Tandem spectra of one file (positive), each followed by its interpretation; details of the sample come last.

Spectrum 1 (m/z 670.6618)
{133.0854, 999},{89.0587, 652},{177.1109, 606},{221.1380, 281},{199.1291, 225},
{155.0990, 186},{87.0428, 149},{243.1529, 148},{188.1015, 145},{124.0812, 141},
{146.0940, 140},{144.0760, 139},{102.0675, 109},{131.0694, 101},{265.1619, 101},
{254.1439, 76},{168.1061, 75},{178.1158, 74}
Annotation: Small ions: 144.0760 C5H10N3O2+, 89.0587 C4H9O2+. No formula scored well. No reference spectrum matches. Elutes at 4.3 min.

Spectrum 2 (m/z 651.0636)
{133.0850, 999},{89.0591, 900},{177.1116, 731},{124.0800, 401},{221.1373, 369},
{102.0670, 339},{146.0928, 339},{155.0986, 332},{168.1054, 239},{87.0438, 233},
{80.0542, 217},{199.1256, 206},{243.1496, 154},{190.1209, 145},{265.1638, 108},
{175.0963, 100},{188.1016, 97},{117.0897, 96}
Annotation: Small ions: 89.0591 C4H9O2+, 87.0438 C4H7O2+. No formula scored well. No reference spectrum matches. Elutes at 4.5 min.

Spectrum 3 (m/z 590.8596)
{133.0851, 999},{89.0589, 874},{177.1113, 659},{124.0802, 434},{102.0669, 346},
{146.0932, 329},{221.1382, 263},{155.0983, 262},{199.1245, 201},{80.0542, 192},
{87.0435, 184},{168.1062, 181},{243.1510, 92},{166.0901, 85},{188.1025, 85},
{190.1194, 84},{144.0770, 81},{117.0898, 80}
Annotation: Small ions: 89.0589 C4H9O2+, 87.0435 C4H7O2+. No formula scored well. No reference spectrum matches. Elutes at 4.4 min.

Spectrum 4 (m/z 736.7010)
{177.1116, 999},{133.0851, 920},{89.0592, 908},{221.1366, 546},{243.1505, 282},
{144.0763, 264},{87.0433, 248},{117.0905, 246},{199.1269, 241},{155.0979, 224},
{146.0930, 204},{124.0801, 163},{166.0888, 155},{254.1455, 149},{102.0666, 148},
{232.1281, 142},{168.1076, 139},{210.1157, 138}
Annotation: Small ions: 89.0592 C4H9O2+, 87.0433 C4H7O2+. No formula scored well. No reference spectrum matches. Elutes at 4.3 min.

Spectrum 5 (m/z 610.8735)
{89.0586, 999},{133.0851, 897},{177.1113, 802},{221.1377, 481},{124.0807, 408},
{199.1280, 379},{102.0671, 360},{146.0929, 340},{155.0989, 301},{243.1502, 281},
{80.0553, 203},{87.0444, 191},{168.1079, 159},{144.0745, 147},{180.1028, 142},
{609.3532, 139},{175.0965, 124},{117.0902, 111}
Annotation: Small ions: 89.0586 C4H9O2+, 87.0444 C4H7O2+. No formula scored well. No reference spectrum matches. Elutes at 4.2 min.

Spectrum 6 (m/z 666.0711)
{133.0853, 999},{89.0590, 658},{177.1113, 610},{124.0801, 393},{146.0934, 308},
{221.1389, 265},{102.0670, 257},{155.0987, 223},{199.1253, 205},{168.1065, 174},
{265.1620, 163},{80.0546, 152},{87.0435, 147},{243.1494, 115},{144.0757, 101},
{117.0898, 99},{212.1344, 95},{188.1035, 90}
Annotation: Small ions: 144.0757 C5H10N3O2+, 89.0590 C4H9O2+, 87.0435 C4H7O2+. No formula scored well. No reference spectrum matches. Elutes at 4.5 min.

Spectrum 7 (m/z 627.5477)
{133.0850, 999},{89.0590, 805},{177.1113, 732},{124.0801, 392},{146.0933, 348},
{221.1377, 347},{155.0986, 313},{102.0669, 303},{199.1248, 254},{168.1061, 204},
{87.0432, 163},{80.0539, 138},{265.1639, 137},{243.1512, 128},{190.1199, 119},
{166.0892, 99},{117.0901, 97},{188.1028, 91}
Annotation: Small ions: 89.0590 C4H9O2+, 87.0432 C4H7O2+. No formula scored well. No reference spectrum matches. Elutes at 4.5 min.

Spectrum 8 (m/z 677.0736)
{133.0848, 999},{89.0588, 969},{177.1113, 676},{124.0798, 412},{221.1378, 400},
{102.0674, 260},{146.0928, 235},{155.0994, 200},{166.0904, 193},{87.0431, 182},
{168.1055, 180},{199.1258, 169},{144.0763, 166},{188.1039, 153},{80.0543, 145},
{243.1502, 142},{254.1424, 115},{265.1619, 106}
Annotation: Small ions: 89.0588 C4H9O2+, 87.0431 C4H7O2+. No formula scored well. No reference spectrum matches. Elutes at 4.5 min.

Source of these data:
Species: Homo sapiens
Mass spectrometer: maXis impact HD
Material: stool (fecal swab)
Method: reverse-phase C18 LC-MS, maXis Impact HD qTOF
Extract: 90% ethanol-water
Data set: American Gut Phase 1 - Metabolomics
Repository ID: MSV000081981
